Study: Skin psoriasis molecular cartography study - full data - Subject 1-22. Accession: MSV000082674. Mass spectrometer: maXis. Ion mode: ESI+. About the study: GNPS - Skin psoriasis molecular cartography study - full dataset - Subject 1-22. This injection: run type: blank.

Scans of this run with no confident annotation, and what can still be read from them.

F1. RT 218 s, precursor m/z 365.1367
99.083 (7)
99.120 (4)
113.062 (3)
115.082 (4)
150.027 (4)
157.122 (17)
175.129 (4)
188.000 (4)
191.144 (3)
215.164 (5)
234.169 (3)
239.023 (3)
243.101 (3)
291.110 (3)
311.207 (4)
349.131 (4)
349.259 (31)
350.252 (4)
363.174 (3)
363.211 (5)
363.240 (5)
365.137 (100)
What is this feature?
Tentative composition C20H22NaO5+. Another ion of the same compound would help confirm this.

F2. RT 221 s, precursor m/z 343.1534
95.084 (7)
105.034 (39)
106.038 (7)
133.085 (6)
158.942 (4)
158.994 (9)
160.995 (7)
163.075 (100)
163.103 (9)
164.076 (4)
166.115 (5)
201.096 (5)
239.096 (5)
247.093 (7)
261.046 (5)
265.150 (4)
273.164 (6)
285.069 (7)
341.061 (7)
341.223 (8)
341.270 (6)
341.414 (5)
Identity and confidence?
Likely Di(propylene glycol) dibenzoate, CC(COCC(C)OC(=O)c1ccccc1)OC(=O)c1ccccc1 or a close isomer (C20H22O5, [M+H]+). Class: Benzene and substituted derivatives. (p = 0.74).
Fragment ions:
163.075 = C10H11O2+
105.034 = C7H5O+
Candidates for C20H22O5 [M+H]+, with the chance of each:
Di(propylene glycol) dibenzoate, CC(COCC(C)OC(=O)c1ccccc1)OC(=O)c1ccccc1, p=43%
2-(2-benzoyloxypropoxy)propyl benzoate, CC(COC(=O)c1ccccc1)OCC(C)OC(=O)c1ccccc1, p=8%
3-(3-benzoyloxypropoxy)propyl benzoate, O=C(OCCCOCCCOC(=O)c1ccccc1)c1ccccc1, p=7%
other, p=42%

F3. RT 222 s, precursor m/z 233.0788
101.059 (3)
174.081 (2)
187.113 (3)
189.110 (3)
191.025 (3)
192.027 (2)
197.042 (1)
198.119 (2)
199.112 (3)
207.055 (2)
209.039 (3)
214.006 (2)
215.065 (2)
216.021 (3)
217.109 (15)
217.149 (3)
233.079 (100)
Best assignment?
Tentative composition C13H13O4+. The call may need more than this one scan.

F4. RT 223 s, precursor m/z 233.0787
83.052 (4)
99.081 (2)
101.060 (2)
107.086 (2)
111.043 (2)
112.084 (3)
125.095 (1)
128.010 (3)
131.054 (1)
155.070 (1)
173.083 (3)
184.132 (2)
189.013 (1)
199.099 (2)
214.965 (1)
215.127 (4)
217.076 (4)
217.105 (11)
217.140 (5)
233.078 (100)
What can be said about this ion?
Fragments with one fitting formula: 107.086 C8H11+, 99.081 C6H11O+.

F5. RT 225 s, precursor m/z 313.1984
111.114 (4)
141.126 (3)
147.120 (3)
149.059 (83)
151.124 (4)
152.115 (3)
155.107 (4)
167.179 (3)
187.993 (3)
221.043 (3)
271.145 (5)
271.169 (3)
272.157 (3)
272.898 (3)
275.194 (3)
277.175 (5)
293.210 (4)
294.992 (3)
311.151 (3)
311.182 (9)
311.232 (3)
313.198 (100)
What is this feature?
Unknown.

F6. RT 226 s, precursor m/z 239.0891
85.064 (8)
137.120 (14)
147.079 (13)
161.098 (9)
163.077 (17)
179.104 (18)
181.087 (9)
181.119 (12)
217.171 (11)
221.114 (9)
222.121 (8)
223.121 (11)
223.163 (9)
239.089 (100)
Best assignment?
Tentative composition C10H16NaO5+. Another ion of the same compound would help confirm this.

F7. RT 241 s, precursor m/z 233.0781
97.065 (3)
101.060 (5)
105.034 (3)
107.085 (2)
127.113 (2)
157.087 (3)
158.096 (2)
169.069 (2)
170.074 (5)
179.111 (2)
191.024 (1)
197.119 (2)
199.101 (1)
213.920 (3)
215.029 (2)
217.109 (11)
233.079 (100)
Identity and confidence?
Fragments with one fitting formula: 97.065 C6H9O+.

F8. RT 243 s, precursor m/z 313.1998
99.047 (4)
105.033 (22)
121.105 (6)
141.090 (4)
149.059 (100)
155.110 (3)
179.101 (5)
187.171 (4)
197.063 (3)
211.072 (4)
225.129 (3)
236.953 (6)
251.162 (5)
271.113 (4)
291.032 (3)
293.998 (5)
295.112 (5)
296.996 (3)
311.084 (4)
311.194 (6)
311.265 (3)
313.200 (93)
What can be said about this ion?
Tentative composition C17H29O5+. Another ion of the same compound would help confirm this. (p = 0.71).
Fragment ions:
313.200 = C17H29O5+ precursor
149.059 = C9H9O2+
105.033 = C7H5O+
